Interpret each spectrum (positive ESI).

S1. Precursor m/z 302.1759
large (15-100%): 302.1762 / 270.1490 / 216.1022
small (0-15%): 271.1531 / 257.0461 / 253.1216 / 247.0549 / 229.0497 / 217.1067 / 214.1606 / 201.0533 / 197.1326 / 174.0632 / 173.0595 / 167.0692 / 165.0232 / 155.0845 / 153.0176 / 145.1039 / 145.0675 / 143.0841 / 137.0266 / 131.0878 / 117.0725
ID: Precursor loses CH4O to 270.1490. Tentative formulas, best first: C18H24NO3+ 0.71. If right, neutral C18H23NO3, [M+H]+. Assuming C18H24NO3+: fragments: 270.1490 C17H20NO2+, 216.1022 C13H14NO2+, 214.1606 C15H20N+, 197.1326 C15H17+, 173.0595 C11H9O2+. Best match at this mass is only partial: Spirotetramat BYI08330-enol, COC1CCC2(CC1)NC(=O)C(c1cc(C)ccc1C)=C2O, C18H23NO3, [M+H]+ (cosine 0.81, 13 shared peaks). Observed at 291 s.

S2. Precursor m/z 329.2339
large (15-100%): 329.2302 [C18H33O5+ (precursor)] / 149.0604 [C9H9O2+] / 105.0342 [C7H5O+]
small (0-15%): 220.0054 / 150.0640 / 149.0103
ID: Likely formula C18H32O5 ([M+H]+, ion C18H33O5+). This scan alone may not settle the call. Estimated probability 0.72. Observed at 359 s.

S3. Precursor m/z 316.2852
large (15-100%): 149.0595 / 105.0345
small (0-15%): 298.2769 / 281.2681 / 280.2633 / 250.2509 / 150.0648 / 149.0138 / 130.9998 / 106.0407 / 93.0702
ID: Best ion formula, uncertain: C18H38NO3+. Observed at 374 s.

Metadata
Source given for the study: food fermentation metagenome
Instrument: maXis
Preparation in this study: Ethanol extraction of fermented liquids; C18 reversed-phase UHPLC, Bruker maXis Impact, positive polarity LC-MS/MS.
Food ontology: cabernet sauvignon, red
Extract: ethanol
Material: Wine_table_red
Method: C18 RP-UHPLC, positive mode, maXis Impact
Setting: beverage
Dataset: GFOP - Food - Plate3 fermentedLQ
